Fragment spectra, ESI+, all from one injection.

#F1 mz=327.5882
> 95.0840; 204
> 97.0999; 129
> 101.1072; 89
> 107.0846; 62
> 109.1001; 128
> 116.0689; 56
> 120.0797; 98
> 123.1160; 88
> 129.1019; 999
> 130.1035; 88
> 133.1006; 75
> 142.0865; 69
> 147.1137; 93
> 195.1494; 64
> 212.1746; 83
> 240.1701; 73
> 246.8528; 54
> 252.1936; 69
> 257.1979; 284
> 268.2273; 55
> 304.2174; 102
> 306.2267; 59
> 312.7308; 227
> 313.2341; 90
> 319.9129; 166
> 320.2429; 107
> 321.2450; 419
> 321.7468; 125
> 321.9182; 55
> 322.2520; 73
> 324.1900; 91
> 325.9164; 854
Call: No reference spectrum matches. No confident formula. By mass alone: 116.0689 C5H10NO2+, 101.1072 C5H13N2+, 97.0999 C7H13+. Retention 6.5 min.

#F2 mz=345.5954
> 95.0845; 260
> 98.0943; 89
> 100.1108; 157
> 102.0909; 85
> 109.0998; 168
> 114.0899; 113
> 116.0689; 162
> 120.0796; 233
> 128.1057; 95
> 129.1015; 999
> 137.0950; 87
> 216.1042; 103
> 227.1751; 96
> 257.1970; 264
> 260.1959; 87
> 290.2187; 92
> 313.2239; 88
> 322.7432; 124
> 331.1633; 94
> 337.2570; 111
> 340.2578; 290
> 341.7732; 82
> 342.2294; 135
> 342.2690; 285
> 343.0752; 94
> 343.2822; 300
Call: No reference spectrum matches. No confident formula. By mass alone: 116.0689 C5H10NO2+, 100.1108 C6H14N+, 98.0943 C6H12N+. Retention 6.5 min.

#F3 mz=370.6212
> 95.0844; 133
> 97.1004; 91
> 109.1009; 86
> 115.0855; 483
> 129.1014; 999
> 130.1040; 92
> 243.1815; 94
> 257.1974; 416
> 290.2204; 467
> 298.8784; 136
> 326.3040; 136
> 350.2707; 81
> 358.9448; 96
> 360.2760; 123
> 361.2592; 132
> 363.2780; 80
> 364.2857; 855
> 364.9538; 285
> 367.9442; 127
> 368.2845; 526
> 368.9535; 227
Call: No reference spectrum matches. No confident formula. By mass alone: 115.0855 C5H11N2O+, 97.1004 C7H13+. Retention 6.5 min.

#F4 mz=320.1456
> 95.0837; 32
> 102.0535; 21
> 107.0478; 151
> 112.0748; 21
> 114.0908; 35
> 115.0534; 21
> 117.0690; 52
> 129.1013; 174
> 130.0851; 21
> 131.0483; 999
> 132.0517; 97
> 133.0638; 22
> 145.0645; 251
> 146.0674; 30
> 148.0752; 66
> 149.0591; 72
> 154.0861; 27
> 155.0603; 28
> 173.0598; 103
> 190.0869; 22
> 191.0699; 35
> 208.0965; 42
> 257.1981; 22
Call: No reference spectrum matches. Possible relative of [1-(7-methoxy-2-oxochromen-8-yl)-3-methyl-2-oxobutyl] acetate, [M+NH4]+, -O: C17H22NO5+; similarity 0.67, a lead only. No confident formula. Retention 6.5 min.

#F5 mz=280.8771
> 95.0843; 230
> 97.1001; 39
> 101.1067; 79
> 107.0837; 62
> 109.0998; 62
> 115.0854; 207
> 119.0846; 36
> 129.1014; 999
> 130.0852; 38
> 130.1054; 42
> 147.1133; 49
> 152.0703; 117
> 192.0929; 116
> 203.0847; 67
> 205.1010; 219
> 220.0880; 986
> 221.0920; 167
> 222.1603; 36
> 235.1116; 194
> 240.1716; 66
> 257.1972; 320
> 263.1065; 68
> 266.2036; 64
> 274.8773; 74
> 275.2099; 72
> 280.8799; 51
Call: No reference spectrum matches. No confident formula. Retention 6.5 min.

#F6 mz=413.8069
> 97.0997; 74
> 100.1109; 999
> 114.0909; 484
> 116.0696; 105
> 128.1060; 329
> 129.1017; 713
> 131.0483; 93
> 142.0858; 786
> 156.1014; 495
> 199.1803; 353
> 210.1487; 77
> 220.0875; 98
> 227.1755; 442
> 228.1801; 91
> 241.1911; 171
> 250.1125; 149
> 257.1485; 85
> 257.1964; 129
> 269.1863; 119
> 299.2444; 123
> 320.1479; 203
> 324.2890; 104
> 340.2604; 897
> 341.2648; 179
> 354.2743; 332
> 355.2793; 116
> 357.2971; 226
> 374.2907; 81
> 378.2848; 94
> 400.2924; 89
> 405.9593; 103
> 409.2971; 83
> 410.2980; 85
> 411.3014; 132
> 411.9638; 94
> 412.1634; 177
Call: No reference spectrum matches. No confident formula. By mass alone: 116.0696 C5H10NO2+, 100.1109 C6H14N+, 97.0997 C7H13+. Retention 6.5 min.

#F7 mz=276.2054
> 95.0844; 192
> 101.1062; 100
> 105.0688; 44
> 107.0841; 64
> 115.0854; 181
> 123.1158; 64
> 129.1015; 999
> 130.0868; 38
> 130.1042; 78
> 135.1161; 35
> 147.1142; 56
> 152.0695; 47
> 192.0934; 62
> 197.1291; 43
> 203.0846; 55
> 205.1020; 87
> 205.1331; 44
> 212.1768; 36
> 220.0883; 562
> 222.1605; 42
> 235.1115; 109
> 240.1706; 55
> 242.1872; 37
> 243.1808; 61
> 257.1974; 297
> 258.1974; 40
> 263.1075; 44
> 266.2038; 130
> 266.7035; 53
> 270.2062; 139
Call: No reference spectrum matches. No confident formula. By mass alone: 115.0854 C5H11N2O+, 101.1062 C5H13N2+. Retention 6.5 min.

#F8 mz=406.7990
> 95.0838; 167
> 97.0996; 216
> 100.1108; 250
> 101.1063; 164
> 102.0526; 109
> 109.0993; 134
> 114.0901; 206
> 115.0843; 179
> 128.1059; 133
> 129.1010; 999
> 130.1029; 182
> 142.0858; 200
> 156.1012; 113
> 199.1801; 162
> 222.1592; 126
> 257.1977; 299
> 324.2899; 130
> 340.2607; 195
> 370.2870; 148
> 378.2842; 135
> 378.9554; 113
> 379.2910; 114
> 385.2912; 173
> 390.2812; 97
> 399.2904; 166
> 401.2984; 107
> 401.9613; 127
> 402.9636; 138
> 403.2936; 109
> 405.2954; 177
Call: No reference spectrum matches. No confident formula. By mass alone: 115.0843 C5H11N2O+, 102.0526 C4H8NO2+, 101.1063 C5H13N2+, 100.1108 C6H14N+, 97.0996 C7H13+. Retention 6.6 min.

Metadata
Organism or sample type: Photorhabdus or Xenorhabdus
Mass spectrometer: impact
Preparation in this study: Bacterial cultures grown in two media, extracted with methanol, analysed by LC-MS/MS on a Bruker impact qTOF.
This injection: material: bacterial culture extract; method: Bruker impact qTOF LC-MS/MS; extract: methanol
Study: PhotoXeno Thai screen
Keywords: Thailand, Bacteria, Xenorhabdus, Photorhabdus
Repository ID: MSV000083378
